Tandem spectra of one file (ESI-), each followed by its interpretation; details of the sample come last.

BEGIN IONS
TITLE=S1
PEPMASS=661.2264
626.2526 13
625.2492 83
413.1064 6 C12H26ClO13-
383.0970 5 C11H24ClO12-
353.0867 5 C10H22ClO11-
247.0606 5 C7H16ClO7-
241.0116 7
180.0380 3
179.0348 59 C9H7O4-
173.0606 2
162.0279 4
161.0243 57 C9H5O3-
136.0482 4
135.0451 100 C8H7O2-
134.0374 8
133.0295 19 C8H5O2-
113.0244 3
101.0244 4 C4H5O3-
99.0088 2
96.9694 3
96.9600 5
89.0244 6 C3H5O3-
85.0295 3
82.9541 3
78.9589 16 CClO2-
71.0137 6 C3H3O2-
61.9883 12
59.0137 9 C2H3O2-
END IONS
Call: Ion formula probably C30H42ClO14-. Collision energy 27.5.

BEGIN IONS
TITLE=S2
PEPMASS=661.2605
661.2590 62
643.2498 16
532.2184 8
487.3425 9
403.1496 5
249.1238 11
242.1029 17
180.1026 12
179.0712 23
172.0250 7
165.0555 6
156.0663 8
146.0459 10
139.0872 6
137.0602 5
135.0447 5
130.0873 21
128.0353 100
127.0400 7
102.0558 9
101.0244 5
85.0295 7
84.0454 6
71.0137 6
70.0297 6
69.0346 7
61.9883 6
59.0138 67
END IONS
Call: Losses from the precursor: H2O to 643.2498. By mass alone: 130.0873 C6H12NO2-, 128.0353 C5H6NO3-, 127.0400 C6H7O3-, 102.0558 C4H8NO2-, 101.0244 C4H5O3-, 85.0295 C4H5O2-, 84.0454 C4H6NO-, 71.0137 C3H3O2-, 70.0297 C3H4NO-, 69.0346 C4H5O-, 59.0138 C2H3O2-. Collision energy 27.5.

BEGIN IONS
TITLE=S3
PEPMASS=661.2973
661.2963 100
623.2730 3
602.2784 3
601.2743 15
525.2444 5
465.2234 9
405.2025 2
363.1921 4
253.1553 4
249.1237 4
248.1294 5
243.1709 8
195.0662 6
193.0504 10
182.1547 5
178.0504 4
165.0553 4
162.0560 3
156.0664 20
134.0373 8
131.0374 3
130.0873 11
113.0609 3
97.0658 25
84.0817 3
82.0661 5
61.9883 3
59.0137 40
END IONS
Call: By mass alone: 130.0873 C6H12NO2-, 113.0609 C6H9O2-, 97.0658 C6H9O-, 84.0817 C5H10N-, 82.0661 C5H8N-, 59.0137 C2H3O2-. Collision energy 27.5.

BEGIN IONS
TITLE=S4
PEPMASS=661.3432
602.3243 3
601.3218 18
579.2659 4 C26H43O14- (loss of C6H10)
577.2704 8
342.1119 4
341.1082 67
323.0978 31
319.2268 4
291.2326 4
278.2202 8
277.2167 100
179.0558 23 C6H11O6-
161.0452 10 C6H9O5-
143.0349 9 C6H7O4-
119.0349 22 C4H7O4-
113.0243 23 C5H5O3-
101.0242 25 C4H5O3-
89.0244 53 C3H5O3-
87.0086 11 C3H3O3-
85.0294 7 C4H5O2-
83.0138 3
80.9651 6
73.0294 3
72.9930 3
71.0137 47 C3H3O2-
70.0269 5
61.9882 6
59.0137 52 C2H3O2-
END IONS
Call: Likely formula C30H50O12 ([M+CH3COO]-, ion C32H53O14-). Collision energy 27.5.
Candidates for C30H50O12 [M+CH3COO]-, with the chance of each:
CCC=CCC=CCC=CCCCCCCCC(=O)OCC1OC(OC2(CO)OC(CO)C(O)C2O)C(O)C(O)C1O 20%
CCC=CCC=CCC=CCCCCCCCC(=O)OCC1OC(OC2OC(CO)C(O)C(O)C2O)C(O)C(O)C1O (in silico) 4%
CCC=CCC=CCC=CCCCCCCCC(=O)OCC1(OC2OC(CO)C(O)C(O)C2O)OC(CO)C(O)C1O 3%
other 73%

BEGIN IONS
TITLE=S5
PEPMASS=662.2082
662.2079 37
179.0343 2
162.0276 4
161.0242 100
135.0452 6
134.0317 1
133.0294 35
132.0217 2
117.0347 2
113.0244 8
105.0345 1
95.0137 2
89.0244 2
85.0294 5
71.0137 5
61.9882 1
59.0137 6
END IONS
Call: By mass alone: 113.0244 C5H5O3-, 59.0137 C2H3O2-. Collision energy 27.5.

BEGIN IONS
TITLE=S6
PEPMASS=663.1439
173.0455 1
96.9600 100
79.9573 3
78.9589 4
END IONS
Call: Likely inorganic or metal-containing ion. Collision energy 27.5.

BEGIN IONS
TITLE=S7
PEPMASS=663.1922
338.0955 3
337.0923 36
192.0590 4
191.0558 100 C7H11O6-
173.0452 20 C7H9O5-
163.0398 8 C9H7O3-
155.0347 1
145.0294 2
127.0398 1
119.0501 6 C8H7O-
111.0450 4
93.0344 22 C6H5O-
87.0087 5 C3H3O3-
85.0294 4
71.0137 1
67.0188 3
60.9929 1
END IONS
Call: Ion formula probably C31H35O16-. Collision energy 27.5.

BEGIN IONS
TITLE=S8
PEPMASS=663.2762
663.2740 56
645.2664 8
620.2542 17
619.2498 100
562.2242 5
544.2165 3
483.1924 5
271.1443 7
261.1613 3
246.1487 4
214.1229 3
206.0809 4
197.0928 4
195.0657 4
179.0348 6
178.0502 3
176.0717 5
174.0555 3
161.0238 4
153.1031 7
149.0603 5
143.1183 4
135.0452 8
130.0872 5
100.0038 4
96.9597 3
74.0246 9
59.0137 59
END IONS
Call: By mass alone: 74.0246 C2H4NO2-, 59.0137 C2H3O2-. Collision energy 27.5.

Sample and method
Organism listed for the study: Osmanthus fragrans
Mass spectrometer: Q Exactive
Title: Reference metabolome of Osmanthus fragrans, several tissues, redundant spectra removed
